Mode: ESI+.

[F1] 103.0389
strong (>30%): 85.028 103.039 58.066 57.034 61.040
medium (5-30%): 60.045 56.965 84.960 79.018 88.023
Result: C4H7O3+; most likely C4H6O3 as [M+H]+. No structure assigned. Observed at 0.0 min.

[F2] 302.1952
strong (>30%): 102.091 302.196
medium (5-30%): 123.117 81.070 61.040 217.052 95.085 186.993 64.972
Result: [M+H]+ of C15H27NO5; best candidate, uncertain: CC1(C)CC(OC(=O)CCC(=O)O)CC(C)(C)N1CCO. (p = 0.62). Observed at 0.8 min.
Assigned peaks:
81.070 = C6H9+
95.085 = C7H11+
102.091 = C5H12NO+
123.117 = C9H15+
302.196 = precursor
Candidates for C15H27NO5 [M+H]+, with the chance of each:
0.62 CC1(C)CC(OC(=O)CCC(=O)O)CC(C)(C)N1CCO
0.05 CC1(C)CC(O)CC(C)(C)N1CCOC(=O)CCC(=O)O
0.04 CCON1C(C)(C)CC(OC(=O)CCC(=O)O)CC1(C)C
0.03 CC(O)N1C(C)(C)CC(OC(=O)CCC(=O)O)CC1(C)C
0.26 none of these

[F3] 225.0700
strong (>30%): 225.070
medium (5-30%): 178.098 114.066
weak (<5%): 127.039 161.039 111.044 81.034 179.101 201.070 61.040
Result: Small ions: 111.044 C6H7O2+, 81.034 C5H5O+. No formula scored well. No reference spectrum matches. Observed at 0.9 min.

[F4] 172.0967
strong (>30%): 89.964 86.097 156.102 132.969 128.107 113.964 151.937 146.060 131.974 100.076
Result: Ion formula probably C8H14NO3+. Much of the strong signal is not assigned to this ion. Observed at 1.8 min.

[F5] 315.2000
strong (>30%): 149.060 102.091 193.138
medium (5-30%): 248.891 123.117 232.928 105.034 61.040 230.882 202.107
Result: Small ions: 123.117 C9H15+, 102.091 C5H12NO+. No formula scored well. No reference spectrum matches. Observed at 2.4 min.

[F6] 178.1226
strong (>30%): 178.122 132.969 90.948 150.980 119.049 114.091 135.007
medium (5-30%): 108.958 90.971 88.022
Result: Ion formula probably C11H16NO+. Much of the strong signal is not assigned to this ion. Observed at 3.0 min.

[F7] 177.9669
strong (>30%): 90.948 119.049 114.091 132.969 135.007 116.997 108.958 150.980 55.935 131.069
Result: Likely inorganic or metal-containing ion. (p = 0.80). Observed at 3.1 min.

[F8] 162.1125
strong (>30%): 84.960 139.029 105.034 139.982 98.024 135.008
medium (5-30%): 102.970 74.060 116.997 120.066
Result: Ion formula probably C7H16NO3+. Much of the strong signal is not assigned to this ion. Observed at 3.5 min.

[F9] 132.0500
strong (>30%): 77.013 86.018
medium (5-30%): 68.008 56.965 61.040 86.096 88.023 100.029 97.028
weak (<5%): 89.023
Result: No formula scored well. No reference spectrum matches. Observed at 3.9 min.

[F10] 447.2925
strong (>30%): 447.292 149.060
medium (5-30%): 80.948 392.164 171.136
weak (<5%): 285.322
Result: Likely PPG (7), CC(O)COC(C)COC(C)COC(C)COC(C)COC(C)COC(C)CO (C21H44O8, [M+Na]+). Another ion of the same compound would help confirm this. (p = 0.80). Observed at 4.2 min.
Assigned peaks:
149.060 = C9H9O2+
447.292 = precursor

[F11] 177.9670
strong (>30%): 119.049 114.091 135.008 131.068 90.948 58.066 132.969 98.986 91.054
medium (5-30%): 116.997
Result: No formula scored well. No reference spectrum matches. Observed at 4.5 min.

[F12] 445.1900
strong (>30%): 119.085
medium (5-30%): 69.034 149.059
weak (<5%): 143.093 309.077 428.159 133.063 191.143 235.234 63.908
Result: Small ions: 119.085 C9H11+, 69.034 C4H5O+. No formula scored well. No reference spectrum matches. Observed at 4.6 min.

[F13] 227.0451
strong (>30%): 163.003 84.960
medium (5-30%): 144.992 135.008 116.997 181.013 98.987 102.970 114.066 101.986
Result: No formula scored well. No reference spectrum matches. Observed at 4.9 min.

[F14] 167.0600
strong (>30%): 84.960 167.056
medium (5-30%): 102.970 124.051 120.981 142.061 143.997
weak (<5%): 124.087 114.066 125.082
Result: No formula scored well. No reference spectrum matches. Observed at 6.7 min.

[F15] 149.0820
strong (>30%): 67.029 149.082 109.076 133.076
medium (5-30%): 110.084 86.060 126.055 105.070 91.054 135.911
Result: The ion is C7H9N4+. Observed at 9.8 min.

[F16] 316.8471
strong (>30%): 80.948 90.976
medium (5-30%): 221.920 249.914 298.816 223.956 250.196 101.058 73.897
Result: Likely inorganic or metal-containing ion. (p = 0.80). Observed at 11.8 min.

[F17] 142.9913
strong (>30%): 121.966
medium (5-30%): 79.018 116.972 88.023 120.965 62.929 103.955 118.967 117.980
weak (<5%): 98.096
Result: Likely inorganic or metal-containing ion. (p = 0.80). Observed at 11.9 min.

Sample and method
Acquired on: Q Exactive
Run details: method: C18 RP-UHPLC positive mode, Q Exactive; run type: blank
Dataset: SEED Grants - - Urine
Repository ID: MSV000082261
